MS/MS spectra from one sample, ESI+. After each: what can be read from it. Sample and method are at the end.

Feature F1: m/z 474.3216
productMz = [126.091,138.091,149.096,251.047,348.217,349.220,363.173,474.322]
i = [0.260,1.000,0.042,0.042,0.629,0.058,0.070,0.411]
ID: Formula candidates: C28H44NO5+ (score 0.79, explains 72%). If C28H44NO5+: fragments: 348.217 C20H30NO4+, 149.096 C10H13O+, 138.091 C8H12NO+, 126.091 C7H12NO+. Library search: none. Elutes at 331 s.

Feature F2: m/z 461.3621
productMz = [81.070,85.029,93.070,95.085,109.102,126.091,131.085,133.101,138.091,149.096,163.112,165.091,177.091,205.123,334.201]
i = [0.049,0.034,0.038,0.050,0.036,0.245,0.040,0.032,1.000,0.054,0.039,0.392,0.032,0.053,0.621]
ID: Ion formula C29H49O4+; adduct and structure open. This scan alone may not settle the call. Some main peaks are unassigned, so the spectrum may be mixed. Elutes at 295 s.

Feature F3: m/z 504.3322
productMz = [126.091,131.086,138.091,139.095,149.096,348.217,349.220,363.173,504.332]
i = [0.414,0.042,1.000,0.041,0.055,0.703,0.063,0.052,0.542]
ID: Formula candidates: C29H46NO6+ (score 0.62, explains 76%). If C29H46NO6+: assigned ions: 348.217 C20H30NO4+, 149.096 C10H13O+, 138.091 C8H12NO+, 131.086 C10H11+, 126.091 C7H12NO+. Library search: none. Elutes at 337 s.

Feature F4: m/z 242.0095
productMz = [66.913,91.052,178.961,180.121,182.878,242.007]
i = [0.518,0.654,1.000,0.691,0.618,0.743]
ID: Likely inorganic or metal-containing ion. Estimated probability 0.65. Elutes at 377 s.

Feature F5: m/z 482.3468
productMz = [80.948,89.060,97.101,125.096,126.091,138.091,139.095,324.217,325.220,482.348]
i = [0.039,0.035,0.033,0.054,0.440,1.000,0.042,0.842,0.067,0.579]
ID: Tentative composition C27H48NO6+. This ion alone may not settle the call. Estimated probability 0.82. Elutes at 329 s.
Assigned peaks: 125.096: C8H13O+; 126.091: C7H12NO+; 138.091: C8H12NO+; 324.217: C18H30NO4+; 482.348: C27H48NO6+ (precursor)

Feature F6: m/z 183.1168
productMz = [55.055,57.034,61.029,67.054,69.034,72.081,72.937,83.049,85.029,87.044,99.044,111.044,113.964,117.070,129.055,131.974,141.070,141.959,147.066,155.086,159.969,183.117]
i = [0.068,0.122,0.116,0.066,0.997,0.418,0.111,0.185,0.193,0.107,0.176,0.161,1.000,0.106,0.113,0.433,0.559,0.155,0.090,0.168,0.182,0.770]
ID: Ion formula C14H15+; adduct and structure open. This ion alone may not settle the call. Some main peaks are unassigned, so the spectrum may be mixed. Elutes at 245 s.

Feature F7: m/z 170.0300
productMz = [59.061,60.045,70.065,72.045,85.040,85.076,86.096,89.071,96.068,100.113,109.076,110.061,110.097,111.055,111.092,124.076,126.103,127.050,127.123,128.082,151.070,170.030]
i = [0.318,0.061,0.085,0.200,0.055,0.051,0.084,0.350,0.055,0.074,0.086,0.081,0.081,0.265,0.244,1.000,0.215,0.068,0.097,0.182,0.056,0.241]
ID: Formula: undetermined. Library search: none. Elutes at 338 s.

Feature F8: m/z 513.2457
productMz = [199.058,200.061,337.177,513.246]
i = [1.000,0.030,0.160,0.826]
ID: Tentative composition C27H38NaO8+. Class: Prenol lipids. Estimated probability 0.62. Elutes at 256 s.
Assigned peaks: 199.058: C7H12NaO5+; 337.177: C20H26NaO3+; 513.246: C27H38NaO8+ (precursor)

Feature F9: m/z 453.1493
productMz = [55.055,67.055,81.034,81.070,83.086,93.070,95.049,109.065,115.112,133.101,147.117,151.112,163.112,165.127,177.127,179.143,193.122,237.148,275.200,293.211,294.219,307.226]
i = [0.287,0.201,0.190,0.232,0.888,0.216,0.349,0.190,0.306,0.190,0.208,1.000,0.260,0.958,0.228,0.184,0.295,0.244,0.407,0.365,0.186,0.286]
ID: Low-mass fragments fit 147.117 C11H15+, 133.101 C10H13+, 109.065 C7H9O+, 93.070 C7H9+, 83.086 C6H11+, 81.070 C6H9+, 67.055 C5H7+, 55.055 C4H7+. Formula: undetermined. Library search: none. Elutes at 286 s.

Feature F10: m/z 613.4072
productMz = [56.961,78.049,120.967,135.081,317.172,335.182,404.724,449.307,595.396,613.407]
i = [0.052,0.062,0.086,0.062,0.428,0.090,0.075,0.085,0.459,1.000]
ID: Tentative composition C35H58NaO7+. Estimated probability 0.51. Elutes at 319 s.
Assigned peaks: 135.081: C9H11O+; 317.172: C17H26NaO4+; 335.182: C17H28NaO5+; 595.396: C35H56NaO6+; 613.407: C35H58NaO7+ (precursor)

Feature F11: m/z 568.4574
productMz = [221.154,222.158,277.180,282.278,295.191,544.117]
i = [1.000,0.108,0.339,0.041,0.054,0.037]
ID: Tentative composition C33H62NO6+. This ion alone may not settle the call. Estimated probability 0.66. Elutes at 370 s.
Assigned peaks: 221.154: C14H21O2+; 277.180: C17H25O3+; 282.278: C18H36NO+; 295.191: C17H27O4+

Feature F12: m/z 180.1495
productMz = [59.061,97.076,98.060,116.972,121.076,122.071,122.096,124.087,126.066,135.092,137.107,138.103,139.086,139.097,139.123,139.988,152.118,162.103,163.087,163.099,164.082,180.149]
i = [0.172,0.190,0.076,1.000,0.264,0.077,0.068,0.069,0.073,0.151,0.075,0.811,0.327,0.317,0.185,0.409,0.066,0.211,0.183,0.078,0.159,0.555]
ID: Losses from the precursor: C3H6 to 138.103, C2H7N to 135.092, C3H9N to 121.076. Low-mass fragments fit 139.123 C8H15N2+, 137.107 C8H13N2+, 135.092 C8H11N2+, 122.096 C8H12N+, 122.071 C6H8N3+, 121.076 C7H9N2+, 97.076 C5H9N2+, 59.061 C2H7N2+. Formula: undetermined. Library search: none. Elutes at 474 s.

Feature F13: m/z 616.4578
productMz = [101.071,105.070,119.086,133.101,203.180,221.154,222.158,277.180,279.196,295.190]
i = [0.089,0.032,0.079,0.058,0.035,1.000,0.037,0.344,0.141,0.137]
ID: Tentative composition C37H62NO6+. Estimated probability 0.51. Elutes at 357 s.
Assigned peaks: 119.086: C9H11+; 133.101: C10H13+; 221.154: C14H21O2+; 277.180: C17H25O3+; 279.196: C17H27O3+; 295.190: C17H27O4+

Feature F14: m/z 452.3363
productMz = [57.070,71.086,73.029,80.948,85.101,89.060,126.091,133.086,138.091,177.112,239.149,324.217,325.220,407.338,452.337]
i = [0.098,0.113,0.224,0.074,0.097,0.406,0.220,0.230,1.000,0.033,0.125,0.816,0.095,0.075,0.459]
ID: Tentative composition C26H46NO5+. Estimated probability 0.61. Elutes at 318 s.
Assigned peaks: 57.070: C4H9+; 71.086: C5H11+; 73.029: C3H5O2+; 85.101: C6H13+; 126.091: C7H12NO+; 138.091: C8H12NO+; 324.217: C18H30NO4+; 452.337: C26H46NO5+ (precursor)

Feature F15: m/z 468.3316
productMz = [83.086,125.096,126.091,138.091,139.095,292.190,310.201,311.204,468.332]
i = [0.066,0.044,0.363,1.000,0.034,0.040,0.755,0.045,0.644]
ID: Tentative composition C26H46NO6+. This scan alone may not settle the call. Estimated probability 0.83. Elutes at 276 s.
Assigned peaks: 83.086: C6H11+; 125.096: C8H13O+; 292.190: C17H26NO3+; 310.201: C17H28NO4+; 468.332: C26H46NO6+ (precursor)

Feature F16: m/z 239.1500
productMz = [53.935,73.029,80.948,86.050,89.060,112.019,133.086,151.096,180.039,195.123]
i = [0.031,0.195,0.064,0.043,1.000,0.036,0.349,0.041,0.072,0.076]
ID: Likely pentaethylene glycol, OCCOCCOCCOCCOCCO (C10H22O6, [M+H]+). Class: Organooxygen compounds. Estimated probability 0.86. Elutes at 361 s.
Chance of each structure for C10H22O6 [M+H]+: pentaethylene glycol, OCCOCCOCCOCCOCCO 0.86; not listed 0.14
Assigned peaks: 73.029: C3H5O2+; 89.060: C4H9O2+; 133.086: C6H13O3+; 151.096: C6H15O4+; 195.123: C8H19O5+

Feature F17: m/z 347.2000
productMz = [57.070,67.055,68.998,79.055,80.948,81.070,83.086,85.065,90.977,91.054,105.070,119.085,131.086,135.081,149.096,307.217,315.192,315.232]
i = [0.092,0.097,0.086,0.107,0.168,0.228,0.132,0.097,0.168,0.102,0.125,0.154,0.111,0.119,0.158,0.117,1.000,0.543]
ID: Low-mass fragments fit 135.081 C9H11O+, 131.086 C10H11+, 119.085 C9H11+, 105.070 C8H9+, 91.054 C7H7+, 85.065 C5H9O+, 83.086 C6H11+, 81.070 C6H9+, 79.055 C6H7+, 67.055 C5H7+, 57.070 C4H9+. Formula: undetermined. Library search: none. Elutes at 310 s.

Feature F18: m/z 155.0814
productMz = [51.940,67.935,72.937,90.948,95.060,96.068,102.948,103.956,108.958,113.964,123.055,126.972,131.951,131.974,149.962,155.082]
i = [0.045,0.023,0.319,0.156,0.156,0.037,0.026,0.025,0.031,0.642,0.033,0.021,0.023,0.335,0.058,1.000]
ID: Likely inorganic or metal-containing ion. Estimated probability 0.80. Elutes at 531 s.

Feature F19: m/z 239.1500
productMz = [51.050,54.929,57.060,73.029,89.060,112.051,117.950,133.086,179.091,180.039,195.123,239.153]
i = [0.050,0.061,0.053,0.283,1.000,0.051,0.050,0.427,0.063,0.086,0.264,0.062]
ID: Likely pentaethylene glycol, OCCOCCOCCOCCOCCO (C10H22O6, [M+H]+). Class: Organooxygen compounds. Estimated probability 0.86. Elutes at 413 s.
Chance of each structure for C10H22O6 [M+H]+: pentaethylene glycol, OCCOCCOCCOCCOCCO 0.86; not listed 0.14
Assigned peaks: 73.029: C3H5O2+; 89.060: C4H9O2+; 133.086: C6H13O3+; 179.091: C7H15O5+; 195.123: C8H19O5+

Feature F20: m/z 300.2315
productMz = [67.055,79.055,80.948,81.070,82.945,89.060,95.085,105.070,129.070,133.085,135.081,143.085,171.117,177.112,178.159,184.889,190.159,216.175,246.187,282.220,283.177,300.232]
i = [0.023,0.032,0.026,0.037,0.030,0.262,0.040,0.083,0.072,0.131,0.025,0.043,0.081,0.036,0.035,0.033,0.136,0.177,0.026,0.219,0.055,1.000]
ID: Tentative composition C20H30NO+. Estimated probability 0.61. Elutes at 333 s.
Chance of each structure for C20H29NO [M+H]+: C=C1C2CCC3(CCC4C5(C)CCCC4(C=NC5)C3C2)C1O 0.10; not listed 0.90
Assigned peaks: 67.055: C5H7+; 79.055: C6H7+; 81.070: C6H9+; 95.085: C7H11+; 105.070: C8H9+; 129.070: C10H9+; 135.081: C9H11O+; 143.085: C11H11+; 171.117: C13H15+; 178.159: C12H20N+; 190.159: C13H20N+; 216.175: C15H22N+; 246.187: C16H24NO+; 282.220: C20H28N+; 300.232: C20H30NO+ (precursor)

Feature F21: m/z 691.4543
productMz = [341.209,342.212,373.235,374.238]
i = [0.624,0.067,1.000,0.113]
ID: Formula candidates: C36H68O10P+ (score 0.39, explains 96%). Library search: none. Elutes at 273 s.

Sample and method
Source given for the study: environmental samples
Mass spectrometer: Q Exactive
Preparation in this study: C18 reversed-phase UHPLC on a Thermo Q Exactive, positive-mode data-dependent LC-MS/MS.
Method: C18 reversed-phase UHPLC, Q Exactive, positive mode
Project: EMP 500 Metabolomics
